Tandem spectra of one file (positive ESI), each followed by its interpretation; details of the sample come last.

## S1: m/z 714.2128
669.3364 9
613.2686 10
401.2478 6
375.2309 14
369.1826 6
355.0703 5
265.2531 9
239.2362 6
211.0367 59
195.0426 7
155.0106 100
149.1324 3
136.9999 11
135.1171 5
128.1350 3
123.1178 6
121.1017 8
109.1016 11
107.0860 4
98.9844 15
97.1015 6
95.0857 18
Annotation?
Fragments with one fitting formula: 121.1017 C9H13+, 109.1016 C8H13+, 97.1015 C7H13+, 95.0857 C7H11+. RT = 2745 s

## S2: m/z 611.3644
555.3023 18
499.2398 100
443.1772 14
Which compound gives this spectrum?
Ion formula probably C40H52O3P+. Class: Benzene and substituted derivatives. RT = 2765 s.
Peaks:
  443.1772 = C28H28O3P+
  499.2398 = C32H36O3P+
  555.3023 = C36H44O3P+ (loss of C4H8)
Ranked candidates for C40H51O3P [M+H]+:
  CC(C)(C)c1ccc(OP(Oc2ccc(-c3ccccc3)cc2)Oc2ccc(C(C)(C)C)cc2C(C)(C)C)c(C(C)(C)C)c1 (in silico) (0.10)
  not listed (0.90)

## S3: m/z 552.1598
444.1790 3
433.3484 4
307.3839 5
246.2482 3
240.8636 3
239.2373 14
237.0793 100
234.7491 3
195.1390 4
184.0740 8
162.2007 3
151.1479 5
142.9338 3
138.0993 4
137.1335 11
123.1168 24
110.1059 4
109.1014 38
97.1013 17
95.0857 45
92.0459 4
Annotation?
Fragments with one fitting formula: 151.1479 C11H19+, 123.1168 C9H15+, 109.1014 C8H13+, 97.1013 C7H13+, 95.0857 C7H11+. RT = 2766 s

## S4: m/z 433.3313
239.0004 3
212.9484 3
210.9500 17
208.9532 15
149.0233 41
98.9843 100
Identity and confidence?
Ion formula probably C27H45O4+. Some main peaks are unassigned, so the spectrum may be mixed. RT = 2768 s

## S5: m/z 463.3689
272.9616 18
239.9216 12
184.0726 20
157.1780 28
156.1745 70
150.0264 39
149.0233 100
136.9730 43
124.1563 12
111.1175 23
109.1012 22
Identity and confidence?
Fragments with one fitting formula: 156.1745 C10H22N+, 111.1175 C8H15+, 109.1012 C8H13+. RT = 2770 s

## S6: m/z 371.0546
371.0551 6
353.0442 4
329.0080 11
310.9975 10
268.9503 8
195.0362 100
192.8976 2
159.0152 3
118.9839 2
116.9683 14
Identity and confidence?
Reads as metal adduct ion. RT = 2791 s

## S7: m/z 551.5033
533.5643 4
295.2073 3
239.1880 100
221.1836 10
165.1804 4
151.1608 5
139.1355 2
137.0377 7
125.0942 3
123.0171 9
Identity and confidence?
The ion is C35H67O4+. A better scan would help confirm this. RT = 2794 s

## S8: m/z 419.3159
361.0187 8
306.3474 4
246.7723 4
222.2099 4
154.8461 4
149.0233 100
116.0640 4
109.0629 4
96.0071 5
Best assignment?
C26H43O4+; most likely C26H42O4 as [M+H]+. No structure assigned. Class: Benzene and substituted derivatives. RT = 2794 s.
Peaks:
  149.0233 = C8H5O3+
Ranked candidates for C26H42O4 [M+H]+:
  Diisononyl phthalate, CC(C)CCCCCCOC(=O)c1ccccc1C(=O)OCCCCCCC(C)C (0.23)
  Octyl decyl phthalate, CCCCCCCCCCOC(=O)c1ccccc1C(=O)OCCCCCCCC (0.05)
  1-O-dodecyl 2-O-(4-methylpentyl) benzene-1,2-dicarboxylate, CCCCCCCCCCCCOC(=O)c1ccccc1C(=O)OCCCC(C)C (0.03)
  Dinonyl phthalate, CCCCCCCCCOC(=O)c1ccccc1C(=O)OCCCCCCCCC (0.03)
  not listed (0.66)

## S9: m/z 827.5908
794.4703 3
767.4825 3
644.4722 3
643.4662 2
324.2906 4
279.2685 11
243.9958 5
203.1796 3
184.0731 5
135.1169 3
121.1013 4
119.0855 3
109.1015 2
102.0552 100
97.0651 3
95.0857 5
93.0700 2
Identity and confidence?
Fragments with one fitting formula: 102.0552 C4H8NO2+, 95.0857 C7H11+. RT = 2818 s

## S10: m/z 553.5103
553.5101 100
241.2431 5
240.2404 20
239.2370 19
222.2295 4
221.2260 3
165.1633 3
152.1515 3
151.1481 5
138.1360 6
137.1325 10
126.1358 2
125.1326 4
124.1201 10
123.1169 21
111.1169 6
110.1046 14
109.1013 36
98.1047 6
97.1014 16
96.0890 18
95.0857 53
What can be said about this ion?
Fragments with one fitting formula: 165.1633 C12H21+, 151.1481 C11H19+, 137.1325 C10H17+, 125.1326 C9H17+, 123.1169 C9H15+, 111.1169 C8H15+, 109.1013 C8H13+, 97.1014 C7H13+, 95.0857 C7H11+. Formula candidates: C37H65N2O+ 0.16. RT = 2826 s

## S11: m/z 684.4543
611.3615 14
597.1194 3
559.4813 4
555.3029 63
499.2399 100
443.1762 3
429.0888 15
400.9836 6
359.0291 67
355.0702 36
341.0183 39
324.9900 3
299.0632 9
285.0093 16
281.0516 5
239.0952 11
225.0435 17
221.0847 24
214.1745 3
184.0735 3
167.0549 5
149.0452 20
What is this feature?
Reads as siloxane background ion. RT = 2842 s

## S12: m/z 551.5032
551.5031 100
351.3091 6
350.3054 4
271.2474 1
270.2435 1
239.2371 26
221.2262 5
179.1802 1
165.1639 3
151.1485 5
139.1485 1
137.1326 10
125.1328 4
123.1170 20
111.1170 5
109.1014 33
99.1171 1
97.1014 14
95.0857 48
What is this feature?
The ion is C35H67O4+. Class: Glycerolipids. RT = 2853 s.
Peaks:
  95.0857 = C7H11+
  97.1014 = C7H13+
  109.1014 = C8H13+
  111.1170 = C8H15+
  123.1170 = C9H15+
  125.1328 = C9H17+
  137.1326 = C10H17+
  151.1485 = C11H19+
  165.1639 = C12H21+
  221.2262 = C16H29+
  239.2371 = C16H31O+
  551.5031 = C35H67O4+ precursor

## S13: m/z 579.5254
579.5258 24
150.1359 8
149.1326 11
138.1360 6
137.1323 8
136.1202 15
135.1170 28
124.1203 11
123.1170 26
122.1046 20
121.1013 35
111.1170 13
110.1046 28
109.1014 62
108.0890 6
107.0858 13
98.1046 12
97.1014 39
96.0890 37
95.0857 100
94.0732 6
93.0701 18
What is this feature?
Fragments with one fitting formula: 149.1326 C11H17+, 137.1323 C10H17+, 135.1170 C10H15+, 123.1170 C9H15+, 121.1013 C9H13+, 111.1170 C8H15+, 109.1014 C8H13+, 107.0858 C8H11+, 97.1014 C7H13+, 95.0857 C7H11+, 93.0701 C7H9+. Formula candidates: C39H67N2O+ 0.09. RT = 2856 s

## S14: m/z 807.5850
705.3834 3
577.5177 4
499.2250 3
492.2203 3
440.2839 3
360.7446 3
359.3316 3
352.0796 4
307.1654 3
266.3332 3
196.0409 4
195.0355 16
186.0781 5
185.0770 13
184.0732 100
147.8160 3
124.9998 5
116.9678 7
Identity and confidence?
Likely the lipid PC 34:2;O2 (C42H80NO10P, [M+NH4]+). RT = 2860 s.
Peaks:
  124.9998 = C2H6O4P+
  184.0732 = C5H15NO4P+

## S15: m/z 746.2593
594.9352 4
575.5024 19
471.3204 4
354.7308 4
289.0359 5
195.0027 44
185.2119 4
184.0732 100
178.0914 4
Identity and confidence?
Formula candidates: C27H50NNaO19P+ 0.12. RT = 2861 s

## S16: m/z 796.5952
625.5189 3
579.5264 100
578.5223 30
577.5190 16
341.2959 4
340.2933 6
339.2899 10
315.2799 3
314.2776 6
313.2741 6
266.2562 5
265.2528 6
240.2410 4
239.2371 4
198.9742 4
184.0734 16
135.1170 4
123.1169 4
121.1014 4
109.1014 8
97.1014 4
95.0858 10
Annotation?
Fragments with one fitting formula: 109.1014 C8H13+, 95.0858 C7H11+. RT = 2873 s

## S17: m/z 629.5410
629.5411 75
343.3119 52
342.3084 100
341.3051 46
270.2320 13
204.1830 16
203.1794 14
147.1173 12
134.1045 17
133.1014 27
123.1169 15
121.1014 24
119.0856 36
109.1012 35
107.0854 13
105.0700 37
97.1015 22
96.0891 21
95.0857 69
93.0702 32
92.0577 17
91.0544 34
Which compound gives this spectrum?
Ion formula probably C41H71O4+. The selected precursor is its M+2 isotope peak. RT = 2874 s

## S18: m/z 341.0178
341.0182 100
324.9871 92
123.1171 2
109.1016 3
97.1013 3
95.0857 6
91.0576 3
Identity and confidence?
Fragments with one fitting formula: 95.0857 C7H11+. Formula candidates: C10H15O9P2+ 0.34. RT = 2885 s

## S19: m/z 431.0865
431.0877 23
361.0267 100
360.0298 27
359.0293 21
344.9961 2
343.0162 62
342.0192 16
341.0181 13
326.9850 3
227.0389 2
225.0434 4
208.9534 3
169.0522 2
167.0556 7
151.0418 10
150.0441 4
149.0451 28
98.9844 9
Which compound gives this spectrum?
Reads as metal adduct ion. RT = 2897 s

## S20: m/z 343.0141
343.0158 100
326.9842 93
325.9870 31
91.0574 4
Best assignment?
Losses from the precursor: NH3 to 325.9870. Formula candidates: C9H12N4NaO5S2+ 0.25. RT = 2898 s

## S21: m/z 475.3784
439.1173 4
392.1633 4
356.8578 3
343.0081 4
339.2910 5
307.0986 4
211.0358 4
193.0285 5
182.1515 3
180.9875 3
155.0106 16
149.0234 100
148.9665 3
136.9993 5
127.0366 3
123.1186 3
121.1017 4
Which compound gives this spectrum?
Ion formula probably C30H51O4+. Class: Benzene and substituted derivatives. RT = 2899 s.
Peaks:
  149.0234 = C8H5O3+
  339.2910 = C21H39O3+
Ranked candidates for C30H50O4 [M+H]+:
  2-docosoxycarbonylbenzoic acid, CCCCCCCCCCCCCCCCCCCCCCOC(=O)c1ccccc1C(=O)O (0.14)
  Diundecyl phthalate, CCCCCCCCCCCOC(=O)c1ccccc1C(=O)OCCCCCCCCCCC (0.12)
  bis(9-methyldecyl) benzene-1,2-dicarboxylate, CC(C)CCCCCCCCOC(=O)c1ccccc1C(=O)OCCCCCCCCC(C)C (0.05)
  bis(2-ethylnonyl) benzene-1,2-dicarboxylate, CCCCCCCC(CC)COC(=O)c1ccccc1C(=O)OCC(CC)CCCCCCC (0.03)
  2-(20-methylhenicosoxycarbonyl)benzoic acid, CC(C)CCCCCCCCCCCCCCCCCCCOC(=O)c1ccccc1C(=O)O (0.03)
  not listed (0.63)

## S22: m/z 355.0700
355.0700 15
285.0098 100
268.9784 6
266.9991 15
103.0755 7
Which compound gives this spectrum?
Reads as siloxane background ion. RT = 2912 s

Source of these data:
Sample origin: Mus musculus
Acquired on: LTQ Orbitrap Velos Pro
Material: lung
Method: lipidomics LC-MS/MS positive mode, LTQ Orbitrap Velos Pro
Treatment: mock inoculation (PBS)
Time: 7 days
Title: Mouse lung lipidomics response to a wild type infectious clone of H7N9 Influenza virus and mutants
Keywords: omics, lipidomics, H7N9
